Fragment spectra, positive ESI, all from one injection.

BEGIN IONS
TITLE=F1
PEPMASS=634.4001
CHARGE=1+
89.059 3 C4H9O2+
114.091 12 C6H12NO+
176.128 12 C8H18NO3+
220.154 31 C10H22NO4+
221.157 3
264.180 36 C12H26NO5+
265.183 4
308.206 27 C14H30NO6+
309.210 4
352.232 16 C16H34NO7+
353.236 2
396.258 18 C18H38NO8+
397.261 3
440.284 16 C20H42NO9+ (loss of C8H18O5)
441.288 3
484.310 12 C22H46NO10+ (loss of C6H14O4)
528.337 3 C24H50NO11+ (loss of C4H10O3)
634.399 100 C28H60NO14+ precursor
END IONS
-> Tentative composition C28H60NO14+. Estimated probability 0.59. Eluted at 209 s.
Structure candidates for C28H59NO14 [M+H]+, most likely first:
- NCCOCCOCCOCCOCCOCCOCCOCCOCCOCCOCCOCCOCCOCCO (0.06)
- OCCOCCOCCOCCOCCOCCOCCNCCOCCOCCOCCOCCOCCOCCO (0.06)
- OCCOCCOCCOCCOCCOCCNCCOCCOCCOCCOCCOCCOCCOCCO (0.05)
- other (0.83)

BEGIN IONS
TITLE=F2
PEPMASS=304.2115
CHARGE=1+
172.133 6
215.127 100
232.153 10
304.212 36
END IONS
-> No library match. Tentative formulas, best first: C15H30NO5+ (score 0.88, explains 78%). If right, neutral C15H29NO5, [M+H]+. If C15H30NO5+: assigned ions: 232.153 C11H22NO4+, 215.127 C11H19O4+, 172.133 C9H18NO2+. Eluted at 214 s.

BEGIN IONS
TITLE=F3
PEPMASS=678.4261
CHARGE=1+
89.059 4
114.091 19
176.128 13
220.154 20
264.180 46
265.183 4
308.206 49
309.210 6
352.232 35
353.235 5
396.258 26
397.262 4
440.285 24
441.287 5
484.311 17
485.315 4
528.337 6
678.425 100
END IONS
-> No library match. Formula: undetermined. Fragments with one fitting formula: 114.091 C6H12NO+, 89.059 C4H9O2+. Eluted at 218 s.

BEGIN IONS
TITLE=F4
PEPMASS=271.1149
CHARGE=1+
73.028 4 C3H5O2+ (loss of C8H15NaO4)
99.044 6 C5H7O2+ (loss of C6H13NaO4)
111.044 2 C6H7O2+ (loss of C5H13NaO4)
117.054 9 C5H9O3+ (loss of C6H11NaO3)
123.044 2 C7H7O2+ (loss of C4H13NaO4)
125.060 5 C7H9O2+ (loss of C4H11NaO4)
129.054 2 C6H9O3+ (loss of C5H11NaO3)
140.047 7 C7H8O3+•
151.074 2 C9H11O2+ (loss of C2H9NaO4)
153.054 5 C8H9O3+ (loss of C3H11NaO3)
155.070 21 C8H11O3+ (loss of C3H9NaO3)
171.005 4
181.049 8
181.086 3 C10H13O3+ (loss of CH7NaO3)
209.080 5
225.075 9
253.106 6
271.115 100 C11H20NaO6+ precursor
END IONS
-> Tentative composition C11H20NaO6+. This ion alone may not settle the call. Estimated probability 0.77. Eluted at 218 s.

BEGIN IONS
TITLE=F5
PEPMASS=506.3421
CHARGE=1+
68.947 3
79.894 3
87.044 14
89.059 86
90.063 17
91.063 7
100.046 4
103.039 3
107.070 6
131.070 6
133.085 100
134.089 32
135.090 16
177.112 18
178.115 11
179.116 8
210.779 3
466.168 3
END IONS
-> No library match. Formula: undetermined. Fragments with one fitting formula: 133.085 C6H13O3+, 131.070 C6H11O3+, 107.070 C4H11O3+, 89.059 C4H9O2+, 87.044 C4H7O2+. Possible markers: 133.085 (polyethylene glycol unit), 89.059 (polyethylene glycol unit). Eluted at 221 s.

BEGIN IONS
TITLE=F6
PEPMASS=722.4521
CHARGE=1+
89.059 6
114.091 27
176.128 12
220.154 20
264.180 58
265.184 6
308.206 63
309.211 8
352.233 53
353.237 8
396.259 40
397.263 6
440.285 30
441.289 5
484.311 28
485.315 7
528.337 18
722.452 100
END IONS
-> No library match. Formula: undetermined. Fragments with one fitting formula: 114.091 C6H12NO+, 89.059 C4H9O2+. Eluted at 226 s.

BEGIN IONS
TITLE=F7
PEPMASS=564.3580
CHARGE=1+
87.044 100 C4H7O2+
89.059 60 C4H9O2+ from *CCOCCO
103.075 6 C5H11O2+
107.070 5 C4H11O3+ from *OCCOCCO
113.059 9 C6H9O2+
131.070 27 C6H11O3+
133.086 55 C6H13O3+ from *CCOCCOCCO
175.096 16 C8H15O4+
177.112 11 C8H17O4+ from *CCOCCOCCOCCO
219.122 4
END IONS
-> Likely dodecaethylene glycol, OCCOCCOCCOCCOCCOCCOCCOCCOCCOCCOCCOCCO (C24H50O13, [M+NH4]+). Estimated probability 0.86. Eluted at 276 s.
Structure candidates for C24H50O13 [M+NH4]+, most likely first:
- dodecaethylene glycol, OCCOCCOCCOCCOCCOCCOCCOCCOCCOCCOCCOCCO (0.86)
- other (0.14)

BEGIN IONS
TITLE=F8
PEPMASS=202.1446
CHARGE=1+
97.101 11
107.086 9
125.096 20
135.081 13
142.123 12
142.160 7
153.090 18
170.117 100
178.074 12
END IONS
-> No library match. Formula: undetermined. Neutral losses: CH4O to 170.117, C2H4O2 to 142.123. Fragments with one fitting formula: 170.117 C9H16NO2+, 125.096 C8H13O+, 97.101 C7H13+. Eluted at 293 s.

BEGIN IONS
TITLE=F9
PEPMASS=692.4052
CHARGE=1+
87.044 7 C4H7O2+
89.059 45 C4H9O2+
107.070 4
111.044 3
129.055 6 C6H9O3+
131.070 5 C6H11O3+
133.086 50 C6H13O3+
137.059 5 C8H9O2+
155.070 43 C8H11O3+
173.081 100 C8H13O4+
177.112 9 C8H17O4+
199.096 6 C10H15O4+
217.107 26 C10H17O5+
261.133 52 C12H21O6+
305.158 13 C14H25O7+
END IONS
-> Tentatively O=C(O)CCCCC(=O)OCCOCCOCCOCCOCCOCCOCCOCCOCCOCCOCCOCCO or a related isomer (C30H58O16, [M+NH4]+). Estimated probability 0.51. Eluted at 304 s.
Structure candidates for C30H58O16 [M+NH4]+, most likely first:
- O=C(O)CCCCC(=O)OCCOCCOCCOCCOCCOCCOCCOCCOCCOCCOCCOCCO (0.37)
- other (0.63)

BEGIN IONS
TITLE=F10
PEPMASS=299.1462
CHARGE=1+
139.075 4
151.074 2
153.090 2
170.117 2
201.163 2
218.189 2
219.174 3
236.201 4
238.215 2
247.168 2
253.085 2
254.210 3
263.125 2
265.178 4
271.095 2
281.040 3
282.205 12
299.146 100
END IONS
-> Tentative composition C13H24NaO6+. This ion alone may not settle the call. Eluted at 304 s.

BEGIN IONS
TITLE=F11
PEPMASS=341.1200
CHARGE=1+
81.070 9 C6H9+
114.091 10
123.041 100 C5H8NaO2+
141.053 8
151.038 13 C8H7O3+ (loss of C6H15NaO5)
154.122 36
171.149 42
179.068 13 C8H12NaO3+ (loss of C6H10O5)
223.093 83 C10H16NaO4+ (loss of C4H6O4)
225.072 37 C9H14NaO5+ (loss of C5H8O3)
239.090 10 C12H15O5+ (loss of C2H7NaO3)
253.067 34 C10H14NaO6+ (loss of C4H8O2)
277.094 9
309.129 18
323.054 10
323.144 12
323.198 23
341.119 26 C14H22NaO8+ precursor
END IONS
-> Tentative composition C14H22NaO8+. Estimated probability 0.73. Eluted at 318 s.
Structure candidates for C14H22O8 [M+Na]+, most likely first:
- Acetyltriethyl citrate, CCOC(=O)CC(CC(=O)OCC)(OC(C)=O)C(=O)OCC (0.14)
- tetramethyl 2-propan-2-ylpropane-1,1,3,3-tetracarboxylate, COC(=O)C(C(=O)OC)C(C(C)C)C(C(=O)OC)C(=O)OC (0.07)
- other (0.79)

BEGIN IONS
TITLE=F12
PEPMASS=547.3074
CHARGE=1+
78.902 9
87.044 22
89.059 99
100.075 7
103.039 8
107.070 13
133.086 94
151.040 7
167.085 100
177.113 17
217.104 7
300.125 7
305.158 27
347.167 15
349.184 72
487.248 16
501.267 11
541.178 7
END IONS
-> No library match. Formula: undetermined. Fragments with one fitting formula: 133.086 C6H13O3+, 107.070 C4H11O3+, 103.039 C4H7O3+, 100.075 C5H10NO+, 89.059 C4H9O2+, 87.044 C4H7O2+. Possible markers: 133.086 (polyethylene glycol unit), 89.059 (polyethylene glycol unit). Eluted at 321 s.

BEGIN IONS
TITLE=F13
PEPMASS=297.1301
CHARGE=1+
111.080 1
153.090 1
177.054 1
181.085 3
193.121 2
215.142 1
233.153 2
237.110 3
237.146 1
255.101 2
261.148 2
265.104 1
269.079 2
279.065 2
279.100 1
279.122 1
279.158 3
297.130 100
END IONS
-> Tentative composition C13H22NaO6+. A better scan would help confirm this. Eluted at 330 s.

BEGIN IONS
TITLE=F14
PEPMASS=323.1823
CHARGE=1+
114.091 1 C6H12NO+
123.042 1
193.083 1 C7H9N6O+ (loss of C7H14O2)
207.099 1 C8H11N6O+ (loss of C6H12O2)
210.149 1
210.168 1
211.151 1
247.130 1 C11H15N6O+ (loss of C3H8O2)
263.125 5 C11H15N6O2+ (loss of C3H8O)
265.142 1 C13H19N3O3+•
277.142 1
279.157 1 C12H19N6O2+ (loss of C2H4O)
291.121 1
291.158 1
305.080 1
305.138 2
305.177 4
323.183 100 C14H23N6O3+ precursor
END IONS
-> Tentatively CC1(C)OCC(CO)(Nc2nc(N3CC3)nc(N3CC3)n2)CO1 (C14H22N6O3, [M+H]+). Estimated probability 0.68. Eluted at 337 s.
Structure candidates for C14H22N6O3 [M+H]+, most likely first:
- CC1(C)OCC(CO)(Nc2nc(N3CC3)nc(N3CC3)n2)CO1 (0.68)
- other (0.32)

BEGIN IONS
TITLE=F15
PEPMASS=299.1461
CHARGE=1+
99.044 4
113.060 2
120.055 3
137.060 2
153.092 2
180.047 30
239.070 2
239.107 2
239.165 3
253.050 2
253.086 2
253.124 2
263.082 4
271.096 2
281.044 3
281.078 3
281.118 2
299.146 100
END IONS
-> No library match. Formula: undetermined. Fragments with one fitting formula: 120.055 C6H6N3+, 113.060 C6H9O2+, 99.044 C5H7O2+. Eluted at 338 s.

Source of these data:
Source given for the study: environmental samples
Instrument: LTQ Orbitrap Elite
Material: sea spray aerosol on filter
Dataset: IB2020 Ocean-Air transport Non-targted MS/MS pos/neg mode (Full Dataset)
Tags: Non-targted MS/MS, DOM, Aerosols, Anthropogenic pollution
